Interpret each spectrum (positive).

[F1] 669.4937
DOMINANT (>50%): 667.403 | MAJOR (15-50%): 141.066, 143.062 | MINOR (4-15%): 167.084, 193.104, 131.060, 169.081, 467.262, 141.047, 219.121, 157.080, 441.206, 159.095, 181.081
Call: By mass alone: 141.066 C6H9N2O2+, 131.060 C8H7N2+. No formula scored well. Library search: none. Retention 233 s.

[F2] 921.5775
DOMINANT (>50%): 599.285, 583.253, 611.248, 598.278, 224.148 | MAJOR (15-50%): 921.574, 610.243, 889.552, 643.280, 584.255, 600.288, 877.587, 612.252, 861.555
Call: Precursor loses CH4O to 889.552, CO2 to 877.587, C2H4O2 to 861.555. No formula scored well. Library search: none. Retention 409 s.

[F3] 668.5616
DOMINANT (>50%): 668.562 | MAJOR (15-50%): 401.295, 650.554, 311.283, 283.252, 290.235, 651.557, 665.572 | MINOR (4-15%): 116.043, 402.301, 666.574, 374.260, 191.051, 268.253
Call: Ion formula probably C43H74NO4+. Retention 450 s.

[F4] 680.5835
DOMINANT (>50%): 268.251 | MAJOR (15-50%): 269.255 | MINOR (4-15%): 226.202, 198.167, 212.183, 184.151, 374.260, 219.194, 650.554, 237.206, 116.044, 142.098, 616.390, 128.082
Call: By mass alone: 142.098 C6H12N3O+, 128.082 C5H10N3O+. No formula scored well. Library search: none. Retention 464 s.

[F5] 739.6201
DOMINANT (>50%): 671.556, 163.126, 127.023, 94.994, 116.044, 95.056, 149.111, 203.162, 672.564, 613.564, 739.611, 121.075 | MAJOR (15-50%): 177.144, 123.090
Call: Precursor loses C5H8 to 671.556. No formula scored well. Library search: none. Retention 487 s.

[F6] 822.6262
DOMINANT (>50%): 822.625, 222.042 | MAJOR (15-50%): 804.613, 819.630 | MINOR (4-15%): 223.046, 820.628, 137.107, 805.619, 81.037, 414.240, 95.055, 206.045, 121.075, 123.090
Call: Precursor loses H2O to 804.613. By mass alone: 137.107 C8H13N2+. No formula scored well. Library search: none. Retention 517 s.

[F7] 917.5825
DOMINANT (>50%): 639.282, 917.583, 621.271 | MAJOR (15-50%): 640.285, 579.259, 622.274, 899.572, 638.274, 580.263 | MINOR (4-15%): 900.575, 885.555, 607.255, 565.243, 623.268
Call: Precursor loses H2O to 899.572, CH4O to 885.555. No formula scored well. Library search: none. Retention 535 s.

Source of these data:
Species: Moorena bouillonii
Mass spectrometer: impact HD
This injection: latitude and longitude as deposited: 10.57 N, 72.63 E; setting: Lakshadweep Islands; shrimp association: shrimp; extract: dichloromethane-methanol (2:1); material: cyanobacterial biomass
Dataset: Moorena bouillonii extracts
